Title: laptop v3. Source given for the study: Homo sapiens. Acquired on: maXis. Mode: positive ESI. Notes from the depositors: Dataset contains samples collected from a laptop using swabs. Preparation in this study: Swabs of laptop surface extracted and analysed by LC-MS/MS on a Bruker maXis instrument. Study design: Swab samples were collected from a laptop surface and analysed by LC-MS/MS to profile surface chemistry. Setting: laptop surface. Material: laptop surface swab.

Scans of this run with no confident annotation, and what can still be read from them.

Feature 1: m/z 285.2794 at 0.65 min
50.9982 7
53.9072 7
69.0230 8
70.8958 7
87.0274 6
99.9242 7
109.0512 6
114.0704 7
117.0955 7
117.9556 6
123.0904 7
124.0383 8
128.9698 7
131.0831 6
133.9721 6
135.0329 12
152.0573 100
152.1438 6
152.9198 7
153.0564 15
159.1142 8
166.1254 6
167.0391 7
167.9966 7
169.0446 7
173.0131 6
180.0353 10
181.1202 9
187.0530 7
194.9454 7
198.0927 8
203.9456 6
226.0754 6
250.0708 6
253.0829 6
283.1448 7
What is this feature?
Not annotated.

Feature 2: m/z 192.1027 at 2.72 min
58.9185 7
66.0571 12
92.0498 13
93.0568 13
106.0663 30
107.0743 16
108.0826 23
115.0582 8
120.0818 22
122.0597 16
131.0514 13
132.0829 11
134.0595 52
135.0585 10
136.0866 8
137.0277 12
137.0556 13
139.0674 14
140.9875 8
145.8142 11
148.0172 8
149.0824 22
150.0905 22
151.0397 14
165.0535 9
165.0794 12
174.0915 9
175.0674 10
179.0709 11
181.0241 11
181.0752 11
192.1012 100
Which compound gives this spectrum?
Best ion formula, uncertain: C11H14NO2+.

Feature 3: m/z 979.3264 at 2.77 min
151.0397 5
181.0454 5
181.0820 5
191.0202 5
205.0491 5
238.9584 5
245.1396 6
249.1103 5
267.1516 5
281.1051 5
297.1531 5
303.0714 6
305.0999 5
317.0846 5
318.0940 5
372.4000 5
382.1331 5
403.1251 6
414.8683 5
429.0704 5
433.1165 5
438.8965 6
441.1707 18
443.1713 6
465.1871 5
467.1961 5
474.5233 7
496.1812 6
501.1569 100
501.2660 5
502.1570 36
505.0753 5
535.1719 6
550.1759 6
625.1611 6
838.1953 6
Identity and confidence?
The ion is C40H60NaO26+. A better scan would help confirm this.
Annotated peaks: 438.8965: C3H3O25+; 403.1251: C17H23O11+; 303.0714: C12H15O9+; 297.1531: C12H25O8+; 249.1103: C12H18NaO4+; 245.1396: C12H21O5+; 205.0491: C11H9O4+; 151.0397: C8H7O3+

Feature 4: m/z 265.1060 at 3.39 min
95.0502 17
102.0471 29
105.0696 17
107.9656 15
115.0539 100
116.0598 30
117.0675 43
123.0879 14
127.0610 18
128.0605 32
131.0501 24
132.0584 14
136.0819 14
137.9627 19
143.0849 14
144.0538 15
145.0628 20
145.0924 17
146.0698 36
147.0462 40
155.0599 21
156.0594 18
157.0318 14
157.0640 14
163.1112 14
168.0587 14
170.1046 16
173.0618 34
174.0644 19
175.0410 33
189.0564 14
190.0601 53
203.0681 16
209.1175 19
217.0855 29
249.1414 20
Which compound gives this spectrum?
The ion is C14H17O5+. A better scan would help confirm this. Much of the strong signal is not assigned to this ion.

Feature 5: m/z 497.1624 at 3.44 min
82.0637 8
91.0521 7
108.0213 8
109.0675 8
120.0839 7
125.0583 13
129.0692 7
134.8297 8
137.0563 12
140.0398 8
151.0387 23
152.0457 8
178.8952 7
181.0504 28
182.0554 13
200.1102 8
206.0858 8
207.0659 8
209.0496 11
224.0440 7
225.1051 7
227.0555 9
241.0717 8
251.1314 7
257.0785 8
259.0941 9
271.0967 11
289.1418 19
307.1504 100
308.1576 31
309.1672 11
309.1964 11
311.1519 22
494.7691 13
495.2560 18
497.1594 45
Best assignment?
By mass alone: 129.0692 C10H9+.

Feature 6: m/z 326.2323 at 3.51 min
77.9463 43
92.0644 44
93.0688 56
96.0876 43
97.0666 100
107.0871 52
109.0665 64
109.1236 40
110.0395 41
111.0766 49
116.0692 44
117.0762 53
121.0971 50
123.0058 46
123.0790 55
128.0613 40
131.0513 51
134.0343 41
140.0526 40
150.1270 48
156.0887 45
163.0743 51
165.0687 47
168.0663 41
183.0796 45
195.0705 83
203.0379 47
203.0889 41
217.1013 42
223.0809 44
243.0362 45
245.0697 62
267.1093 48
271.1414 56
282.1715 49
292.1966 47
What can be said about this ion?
Best ion formula, uncertain: C18H32NO4+. Much of the strong signal is not assigned to this ion.

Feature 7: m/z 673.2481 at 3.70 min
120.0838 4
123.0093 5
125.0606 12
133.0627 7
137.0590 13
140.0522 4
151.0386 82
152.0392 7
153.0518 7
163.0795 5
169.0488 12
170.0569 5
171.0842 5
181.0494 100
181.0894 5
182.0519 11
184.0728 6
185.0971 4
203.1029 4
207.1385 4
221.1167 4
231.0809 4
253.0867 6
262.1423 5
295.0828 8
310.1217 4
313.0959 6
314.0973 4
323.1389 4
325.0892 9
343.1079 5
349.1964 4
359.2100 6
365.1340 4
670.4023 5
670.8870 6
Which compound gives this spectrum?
Likely formula C34H40O14 ([M+H]+, ion C34H41O14+).
Annotated peaks: 365.1340: C29H17+; 349.1964: C27H25+; 295.0828: C14H15O7+; 253.0867: C16H13O3+; 231.0809: C17H11O+; 221.1167: C13H17O3+; 207.1385: C13H19O2+; 185.0971: C13H13O+; 181.0494: C9H9O4+; 169.0488: C8H9O4+; 151.0386: C8H7O3+; 137.0590: C8H9O2+; 125.0606: C7H9O2+

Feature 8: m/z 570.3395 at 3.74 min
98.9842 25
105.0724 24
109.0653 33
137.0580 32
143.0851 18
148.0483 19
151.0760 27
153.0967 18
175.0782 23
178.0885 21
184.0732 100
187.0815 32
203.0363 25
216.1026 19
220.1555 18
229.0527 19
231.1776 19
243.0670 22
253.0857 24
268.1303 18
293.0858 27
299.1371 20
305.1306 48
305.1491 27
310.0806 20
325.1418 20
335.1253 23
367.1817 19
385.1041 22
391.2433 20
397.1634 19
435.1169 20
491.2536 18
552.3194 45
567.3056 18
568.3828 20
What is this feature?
By mass alone: 151.0760 C9H11O2+, 143.0851 C11H11+, 109.0653 C7H9O+.

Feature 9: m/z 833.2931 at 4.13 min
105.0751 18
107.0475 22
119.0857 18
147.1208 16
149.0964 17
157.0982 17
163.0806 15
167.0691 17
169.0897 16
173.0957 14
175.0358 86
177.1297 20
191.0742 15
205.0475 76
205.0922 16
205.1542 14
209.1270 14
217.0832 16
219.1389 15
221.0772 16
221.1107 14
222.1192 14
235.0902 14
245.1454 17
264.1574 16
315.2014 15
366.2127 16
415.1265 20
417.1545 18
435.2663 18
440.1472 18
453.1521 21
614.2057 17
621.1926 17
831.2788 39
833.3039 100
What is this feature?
By mass alone: 149.0964 C10H13O+, 119.0857 C9H11+.

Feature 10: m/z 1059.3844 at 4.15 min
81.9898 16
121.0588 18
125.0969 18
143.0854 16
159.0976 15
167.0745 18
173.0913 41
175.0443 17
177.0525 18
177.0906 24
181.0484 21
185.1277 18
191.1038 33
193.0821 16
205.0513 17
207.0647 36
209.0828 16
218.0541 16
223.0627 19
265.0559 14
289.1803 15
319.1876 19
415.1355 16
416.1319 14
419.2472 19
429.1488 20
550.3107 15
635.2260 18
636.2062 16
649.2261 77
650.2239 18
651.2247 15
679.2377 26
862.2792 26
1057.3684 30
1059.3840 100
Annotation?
By mass alone: 143.0854 C11H11+, 125.0969 C8H13O+.

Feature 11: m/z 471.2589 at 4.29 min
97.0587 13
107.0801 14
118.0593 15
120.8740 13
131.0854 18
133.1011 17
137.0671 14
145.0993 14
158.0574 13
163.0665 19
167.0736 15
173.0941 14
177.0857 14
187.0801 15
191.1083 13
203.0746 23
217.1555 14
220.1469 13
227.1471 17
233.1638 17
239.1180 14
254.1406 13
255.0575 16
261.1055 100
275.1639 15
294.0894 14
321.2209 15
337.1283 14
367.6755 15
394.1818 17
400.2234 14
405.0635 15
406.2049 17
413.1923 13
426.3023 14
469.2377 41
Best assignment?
By mass alone: 133.1011 C10H13+, 131.0854 C10H11+.

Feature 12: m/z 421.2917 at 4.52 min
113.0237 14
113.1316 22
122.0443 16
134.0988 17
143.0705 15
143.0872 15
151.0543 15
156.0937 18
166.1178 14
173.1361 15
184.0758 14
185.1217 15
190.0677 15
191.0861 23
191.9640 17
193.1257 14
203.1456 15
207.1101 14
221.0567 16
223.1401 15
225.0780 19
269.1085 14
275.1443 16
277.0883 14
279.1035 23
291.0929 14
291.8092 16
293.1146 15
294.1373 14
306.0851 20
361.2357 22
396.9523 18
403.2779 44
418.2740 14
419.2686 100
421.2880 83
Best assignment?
By mass alone: 143.0705 C7H11O3+, 113.1316 C8H17+, 113.0237 C5H5O3+.

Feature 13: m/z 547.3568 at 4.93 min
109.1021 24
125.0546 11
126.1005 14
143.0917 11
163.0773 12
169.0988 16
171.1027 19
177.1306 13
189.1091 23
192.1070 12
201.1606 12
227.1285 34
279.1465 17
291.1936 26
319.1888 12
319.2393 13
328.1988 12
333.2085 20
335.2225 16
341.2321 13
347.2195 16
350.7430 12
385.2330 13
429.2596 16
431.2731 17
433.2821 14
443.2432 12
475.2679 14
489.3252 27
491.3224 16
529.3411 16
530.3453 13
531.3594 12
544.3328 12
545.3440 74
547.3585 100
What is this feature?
By mass alone: 143.0917 C5H11N4O+, 109.1021 C8H13+.

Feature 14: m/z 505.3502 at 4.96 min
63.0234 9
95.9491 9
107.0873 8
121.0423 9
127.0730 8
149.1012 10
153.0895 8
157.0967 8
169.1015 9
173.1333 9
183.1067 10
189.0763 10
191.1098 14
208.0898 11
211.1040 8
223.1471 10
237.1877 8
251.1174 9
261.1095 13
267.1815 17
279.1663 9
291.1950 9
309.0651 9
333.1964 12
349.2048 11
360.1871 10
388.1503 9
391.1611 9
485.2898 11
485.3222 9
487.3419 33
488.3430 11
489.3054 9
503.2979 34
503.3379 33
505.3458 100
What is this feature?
By mass alone: 173.1333 C13H17+, 169.1015 C13H13+, 63.0234 C5H3+.

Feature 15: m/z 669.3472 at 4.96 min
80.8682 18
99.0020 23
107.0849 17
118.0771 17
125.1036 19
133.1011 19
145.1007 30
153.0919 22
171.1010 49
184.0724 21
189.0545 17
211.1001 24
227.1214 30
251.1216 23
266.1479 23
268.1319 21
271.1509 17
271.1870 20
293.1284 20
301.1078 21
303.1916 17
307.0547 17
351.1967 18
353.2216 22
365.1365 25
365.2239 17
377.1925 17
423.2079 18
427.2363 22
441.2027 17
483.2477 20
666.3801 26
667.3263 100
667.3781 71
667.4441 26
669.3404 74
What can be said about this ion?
By mass alone: 153.0919 C9H13O2+, 145.1007 C11H13+, 133.1011 C10H13+, 107.0849 C8H11+.

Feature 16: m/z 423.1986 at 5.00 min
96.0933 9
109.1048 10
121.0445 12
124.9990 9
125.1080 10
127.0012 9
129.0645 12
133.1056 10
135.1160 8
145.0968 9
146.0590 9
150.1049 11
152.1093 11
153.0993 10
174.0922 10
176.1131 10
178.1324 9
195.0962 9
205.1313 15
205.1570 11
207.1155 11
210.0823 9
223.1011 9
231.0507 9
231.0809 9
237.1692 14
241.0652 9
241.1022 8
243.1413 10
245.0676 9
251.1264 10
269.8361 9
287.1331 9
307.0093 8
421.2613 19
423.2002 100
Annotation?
Best ion formula, uncertain: C20H32NaO8+. Another ion of the same compound would help confirm this.
